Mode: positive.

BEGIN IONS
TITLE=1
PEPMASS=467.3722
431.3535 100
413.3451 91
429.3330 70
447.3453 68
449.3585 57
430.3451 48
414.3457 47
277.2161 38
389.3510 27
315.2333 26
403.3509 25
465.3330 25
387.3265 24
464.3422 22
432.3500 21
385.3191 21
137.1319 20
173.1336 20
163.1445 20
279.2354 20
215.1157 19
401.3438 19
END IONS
Tentative composition C28H51O5+. Another ion of the same compound would help confirm this. Observed at 4.9 min.

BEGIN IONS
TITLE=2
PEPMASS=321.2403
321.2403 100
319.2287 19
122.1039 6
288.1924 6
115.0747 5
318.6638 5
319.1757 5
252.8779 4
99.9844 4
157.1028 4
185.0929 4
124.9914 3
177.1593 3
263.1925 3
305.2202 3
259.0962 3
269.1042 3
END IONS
Ion formula C18H34NaO3+; adduct and structure open. Another ion of the same compound would help confirm this. Observed at 4.8 min.

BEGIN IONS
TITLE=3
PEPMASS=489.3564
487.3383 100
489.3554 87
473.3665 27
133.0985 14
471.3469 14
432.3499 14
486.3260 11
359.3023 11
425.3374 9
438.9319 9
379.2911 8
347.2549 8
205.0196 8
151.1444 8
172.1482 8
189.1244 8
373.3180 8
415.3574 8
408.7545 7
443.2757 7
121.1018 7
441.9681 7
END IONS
Tentative composition C30H49O5+. A better scan would help confirm this. Observed at 4.8 min.

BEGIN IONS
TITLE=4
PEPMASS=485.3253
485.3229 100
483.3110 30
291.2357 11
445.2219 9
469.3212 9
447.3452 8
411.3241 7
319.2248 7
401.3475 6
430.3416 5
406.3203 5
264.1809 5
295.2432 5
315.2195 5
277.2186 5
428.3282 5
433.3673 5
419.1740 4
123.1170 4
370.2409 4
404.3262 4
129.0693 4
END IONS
Ion formula C28H46NaO5+; adduct and structure open. Another ion of the same compound would help confirm this. Observed at 4.8 min.

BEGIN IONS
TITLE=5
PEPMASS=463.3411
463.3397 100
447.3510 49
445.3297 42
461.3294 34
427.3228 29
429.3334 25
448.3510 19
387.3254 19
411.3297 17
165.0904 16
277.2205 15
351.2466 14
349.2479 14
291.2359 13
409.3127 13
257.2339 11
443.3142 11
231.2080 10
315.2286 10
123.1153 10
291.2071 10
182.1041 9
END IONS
Ion formula C28H47O5+; adduct and structure open. A better scan would help confirm this. Observed at 4.7 min.

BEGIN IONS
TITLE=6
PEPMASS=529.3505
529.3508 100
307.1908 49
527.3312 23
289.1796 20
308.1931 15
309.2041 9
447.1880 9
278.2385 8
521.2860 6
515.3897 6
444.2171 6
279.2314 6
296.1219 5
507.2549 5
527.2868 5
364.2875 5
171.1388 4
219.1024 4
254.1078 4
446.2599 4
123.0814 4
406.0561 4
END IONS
Tentative composition C30H50NaO6+. Confidence 0.57. Observed at 4.8 min.
Peaks: 123.0814: C8H11O+ | 171.1388: C10H19O2+ | 219.1024: C13H15O3+ | 279.2314: C18H31O2+ | 289.1796: C18H25O3+ | 307.1908: C18H27O4+ | 309.2041: C16H30NaO4+ | 529.3508: C30H50NaO6+ (precursor)

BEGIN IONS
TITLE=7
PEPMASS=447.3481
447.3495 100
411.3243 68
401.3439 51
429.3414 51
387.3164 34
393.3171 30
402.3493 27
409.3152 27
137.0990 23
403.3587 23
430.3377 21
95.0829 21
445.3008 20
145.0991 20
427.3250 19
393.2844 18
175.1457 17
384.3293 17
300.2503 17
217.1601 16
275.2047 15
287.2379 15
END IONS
Ion formula C28H47O4+; adduct and structure open. Observed at 4.8 min.

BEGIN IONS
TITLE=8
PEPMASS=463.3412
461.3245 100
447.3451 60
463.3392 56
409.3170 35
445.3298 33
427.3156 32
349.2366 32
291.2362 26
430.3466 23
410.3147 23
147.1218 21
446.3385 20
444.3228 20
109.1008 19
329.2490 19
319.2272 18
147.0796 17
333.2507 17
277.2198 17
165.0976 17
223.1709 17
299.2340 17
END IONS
Ion formula C28H47O5+; adduct and structure open. A better scan would help confirm this. Observed at 4.8 min.

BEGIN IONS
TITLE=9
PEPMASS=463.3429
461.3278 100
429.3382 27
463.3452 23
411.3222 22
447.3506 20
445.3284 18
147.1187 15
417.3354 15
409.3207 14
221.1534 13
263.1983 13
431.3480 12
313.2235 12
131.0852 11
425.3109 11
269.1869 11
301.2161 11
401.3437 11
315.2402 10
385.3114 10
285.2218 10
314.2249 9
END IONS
Ion formula C28H47O5+; adduct and structure open. Observed at 4.8 min.

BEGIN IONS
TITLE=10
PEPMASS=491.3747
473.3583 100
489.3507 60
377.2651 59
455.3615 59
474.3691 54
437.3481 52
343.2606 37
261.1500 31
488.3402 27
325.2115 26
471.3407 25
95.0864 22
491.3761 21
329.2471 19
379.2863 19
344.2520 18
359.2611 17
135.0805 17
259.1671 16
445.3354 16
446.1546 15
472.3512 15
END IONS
Tentative composition C30H51O5+. Observed at 4.8 min.

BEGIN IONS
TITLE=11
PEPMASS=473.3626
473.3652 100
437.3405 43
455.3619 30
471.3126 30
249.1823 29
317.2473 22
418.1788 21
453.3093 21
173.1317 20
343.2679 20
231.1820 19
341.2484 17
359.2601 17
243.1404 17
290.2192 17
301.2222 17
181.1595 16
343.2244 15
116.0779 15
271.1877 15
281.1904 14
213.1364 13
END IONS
Ion formula C30H49O4+; adduct and structure open. Much of the strong signal is not assigned to this ion. Observed at 4.8 min.

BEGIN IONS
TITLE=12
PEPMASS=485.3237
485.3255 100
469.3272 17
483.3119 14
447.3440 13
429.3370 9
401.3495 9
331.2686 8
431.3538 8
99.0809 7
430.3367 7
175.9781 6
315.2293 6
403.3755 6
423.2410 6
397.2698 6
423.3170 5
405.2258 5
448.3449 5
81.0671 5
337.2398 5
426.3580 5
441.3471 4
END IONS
Ion formula C28H46NaO5+; adduct and structure open. Another ion of the same compound would help confirm this. Observed at 4.8 min.

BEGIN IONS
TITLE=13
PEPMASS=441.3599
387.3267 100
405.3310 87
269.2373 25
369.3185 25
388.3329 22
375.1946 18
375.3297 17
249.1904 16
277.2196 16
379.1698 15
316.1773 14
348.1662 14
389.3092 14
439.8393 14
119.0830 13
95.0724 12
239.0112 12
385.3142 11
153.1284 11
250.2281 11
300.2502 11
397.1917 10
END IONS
Ion formula C26H49O5+; adduct and structure open. A better scan would help confirm this. Much of the strong signal is not assigned to this ion. Observed at 4.7 min.

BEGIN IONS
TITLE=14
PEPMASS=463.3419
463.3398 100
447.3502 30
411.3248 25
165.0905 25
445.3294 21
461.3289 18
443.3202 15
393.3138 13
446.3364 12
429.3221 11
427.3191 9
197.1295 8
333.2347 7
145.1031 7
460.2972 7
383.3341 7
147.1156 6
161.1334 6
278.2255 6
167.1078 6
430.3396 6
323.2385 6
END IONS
Tentative composition C28H47O5+. Observed at 4.7 min.

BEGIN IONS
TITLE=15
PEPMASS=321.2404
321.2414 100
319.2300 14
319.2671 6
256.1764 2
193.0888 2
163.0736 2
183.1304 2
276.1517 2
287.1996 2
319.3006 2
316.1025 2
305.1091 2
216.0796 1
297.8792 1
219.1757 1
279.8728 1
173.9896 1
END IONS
Ion formula C18H34NaO3+; adduct and structure open. Another ion of the same compound would help confirm this. Observed at 4.8 min.

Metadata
Species: Homo sapiens
Mass spectrometer: maXis
Preparation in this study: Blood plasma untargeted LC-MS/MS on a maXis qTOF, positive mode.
Time: 360 min after dosing
Method: LC-MS/MS positive mode maXis
Treatment: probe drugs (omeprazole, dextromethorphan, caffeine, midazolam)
Clinical group: after antibiotics
Material: blood plasma
Project: INN - Drug Metabolism Blood
Repository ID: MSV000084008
